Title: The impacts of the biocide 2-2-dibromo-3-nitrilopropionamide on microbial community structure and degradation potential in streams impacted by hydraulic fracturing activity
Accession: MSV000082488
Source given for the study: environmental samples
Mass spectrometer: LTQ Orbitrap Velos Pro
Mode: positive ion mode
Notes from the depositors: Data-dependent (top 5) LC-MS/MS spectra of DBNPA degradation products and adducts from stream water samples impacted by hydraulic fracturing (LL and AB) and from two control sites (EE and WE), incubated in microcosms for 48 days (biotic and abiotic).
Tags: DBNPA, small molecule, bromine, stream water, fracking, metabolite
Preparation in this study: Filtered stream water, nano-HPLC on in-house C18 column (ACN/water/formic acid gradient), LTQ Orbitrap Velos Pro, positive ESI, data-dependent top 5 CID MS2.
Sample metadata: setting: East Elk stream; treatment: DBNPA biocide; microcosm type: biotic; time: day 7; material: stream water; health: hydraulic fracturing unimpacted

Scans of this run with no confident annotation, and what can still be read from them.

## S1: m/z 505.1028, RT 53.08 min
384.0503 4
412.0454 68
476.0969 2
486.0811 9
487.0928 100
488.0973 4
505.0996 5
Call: Tentative composition C29H17N2O7+. Estimated probability 0.62.

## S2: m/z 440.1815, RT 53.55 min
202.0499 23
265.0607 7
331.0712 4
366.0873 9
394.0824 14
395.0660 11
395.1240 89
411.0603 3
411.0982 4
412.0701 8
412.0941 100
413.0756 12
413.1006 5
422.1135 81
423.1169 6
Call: Ion C23H26N3O6+, likely [M+H]+ of C23H25N3O6; structure open. Some main peaks are unassigned, so the spectrum may be mixed.

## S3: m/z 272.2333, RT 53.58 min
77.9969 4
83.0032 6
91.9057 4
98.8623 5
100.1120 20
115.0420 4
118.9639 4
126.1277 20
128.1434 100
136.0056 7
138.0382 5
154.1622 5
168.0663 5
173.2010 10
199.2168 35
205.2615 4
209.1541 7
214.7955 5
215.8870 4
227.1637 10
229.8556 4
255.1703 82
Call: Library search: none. Formula: undetermined. Small ions: 128.1434 C8H18N+, 126.1277 C8H16N+, 100.1120 C6H14N+.

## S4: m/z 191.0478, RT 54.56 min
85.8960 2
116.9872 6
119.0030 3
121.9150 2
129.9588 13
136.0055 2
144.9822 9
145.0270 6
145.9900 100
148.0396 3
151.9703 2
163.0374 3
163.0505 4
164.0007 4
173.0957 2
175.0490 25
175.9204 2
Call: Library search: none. Formula candidates: C6H11N2O3S+, score 0.15. Neutral losses: C2H7N to 145.9900.

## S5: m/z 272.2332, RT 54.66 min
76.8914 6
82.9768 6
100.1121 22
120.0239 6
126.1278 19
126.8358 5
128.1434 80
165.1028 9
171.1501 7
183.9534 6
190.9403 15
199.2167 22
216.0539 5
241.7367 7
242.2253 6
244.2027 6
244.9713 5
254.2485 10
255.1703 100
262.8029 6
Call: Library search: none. Formula: undetermined. Small ions: 128.1434 C8H18N+, 126.1278 C8H16N+, 100.1121 C6H14N+.

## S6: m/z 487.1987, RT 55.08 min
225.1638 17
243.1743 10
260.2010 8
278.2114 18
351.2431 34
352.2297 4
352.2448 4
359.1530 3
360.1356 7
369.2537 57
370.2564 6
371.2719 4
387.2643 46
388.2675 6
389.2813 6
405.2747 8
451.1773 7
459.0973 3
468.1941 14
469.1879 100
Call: Tentative composition C26H32ClN2O5+. Estimated probability 0.56.

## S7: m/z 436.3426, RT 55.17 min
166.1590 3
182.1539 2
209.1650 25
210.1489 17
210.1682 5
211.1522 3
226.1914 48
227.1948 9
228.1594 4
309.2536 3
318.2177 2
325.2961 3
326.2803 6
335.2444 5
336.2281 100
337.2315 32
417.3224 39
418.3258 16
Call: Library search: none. Formula candidates: C26H46NO4+, score 0.58. Top candidate: [M+H]+ of C26H45NO4.

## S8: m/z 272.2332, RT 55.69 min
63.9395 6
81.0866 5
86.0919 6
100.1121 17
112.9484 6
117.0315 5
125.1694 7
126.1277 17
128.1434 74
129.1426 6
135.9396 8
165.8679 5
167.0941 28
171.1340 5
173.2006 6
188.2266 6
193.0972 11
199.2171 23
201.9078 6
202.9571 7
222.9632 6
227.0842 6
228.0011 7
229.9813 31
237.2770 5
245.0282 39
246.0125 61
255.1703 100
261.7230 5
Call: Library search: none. Formula: undetermined. Small ions: 128.1434 C8H18N+, 126.1277 C8H16N+, 100.1121 C6H14N+.

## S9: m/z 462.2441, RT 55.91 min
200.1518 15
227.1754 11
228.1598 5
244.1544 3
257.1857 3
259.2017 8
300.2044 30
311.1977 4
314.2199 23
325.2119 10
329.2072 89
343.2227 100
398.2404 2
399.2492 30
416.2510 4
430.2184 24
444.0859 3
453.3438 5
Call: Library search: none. Formula candidates: C20H36N3O9+, score 0.08. Neutral losses: CH4O to 430.2184.

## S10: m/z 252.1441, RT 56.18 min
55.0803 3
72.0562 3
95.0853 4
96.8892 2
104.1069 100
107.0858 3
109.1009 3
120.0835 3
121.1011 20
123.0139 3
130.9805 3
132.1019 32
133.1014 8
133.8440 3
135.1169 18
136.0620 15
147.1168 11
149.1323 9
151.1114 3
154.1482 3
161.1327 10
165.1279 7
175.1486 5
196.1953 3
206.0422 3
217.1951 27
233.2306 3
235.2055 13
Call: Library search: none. Formula candidates: C10H22NO6+, score 0.24. Small ions: 165.1279 C11H17O+, 104.1069 C5H14NO+. Possible markers: 104.1069 (choline).

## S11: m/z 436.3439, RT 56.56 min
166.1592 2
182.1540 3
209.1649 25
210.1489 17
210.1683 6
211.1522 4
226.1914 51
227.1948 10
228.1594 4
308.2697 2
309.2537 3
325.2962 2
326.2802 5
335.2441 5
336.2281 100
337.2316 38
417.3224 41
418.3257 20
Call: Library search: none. Formula candidates: C26H46NO4+, score 0.12.

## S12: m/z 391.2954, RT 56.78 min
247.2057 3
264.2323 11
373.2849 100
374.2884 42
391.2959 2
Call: Tentative composition C23H39N2O3+. Estimated probability 0.88.

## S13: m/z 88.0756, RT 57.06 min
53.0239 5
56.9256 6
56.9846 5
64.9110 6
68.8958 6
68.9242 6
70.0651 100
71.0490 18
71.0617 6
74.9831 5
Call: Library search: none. Formula candidates: C4H10NO+, score 0.86. Top candidate: [M+H]+ of C4H9NO. Neutral losses: NH3 to 71.0490, H2O to 70.0651. Small ions: 70.0651 C4H8N+. Possible markers: 70.0651 (proline immonium).

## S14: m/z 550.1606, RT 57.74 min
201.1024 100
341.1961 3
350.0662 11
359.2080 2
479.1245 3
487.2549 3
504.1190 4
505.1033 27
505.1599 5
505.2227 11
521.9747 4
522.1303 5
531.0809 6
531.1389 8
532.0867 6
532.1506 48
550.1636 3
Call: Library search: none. Formula candidates: C27H30NNaO8P+, score 0.16. Neutral losses: H2O to 532.1506, C2H7N to 505.1033.

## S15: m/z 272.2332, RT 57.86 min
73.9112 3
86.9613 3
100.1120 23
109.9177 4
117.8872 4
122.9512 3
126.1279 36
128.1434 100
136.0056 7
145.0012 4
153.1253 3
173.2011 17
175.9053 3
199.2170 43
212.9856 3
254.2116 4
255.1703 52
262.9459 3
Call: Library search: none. Formula: undetermined. Small ions: 128.1434 C8H18N+, 126.1279 C8H16N+, 100.1120 C6H14N+.

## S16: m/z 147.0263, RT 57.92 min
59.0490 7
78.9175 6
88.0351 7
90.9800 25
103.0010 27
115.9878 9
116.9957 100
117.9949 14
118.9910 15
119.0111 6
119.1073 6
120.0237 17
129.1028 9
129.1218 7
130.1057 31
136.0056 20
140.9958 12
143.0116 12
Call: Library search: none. Formula: undetermined.
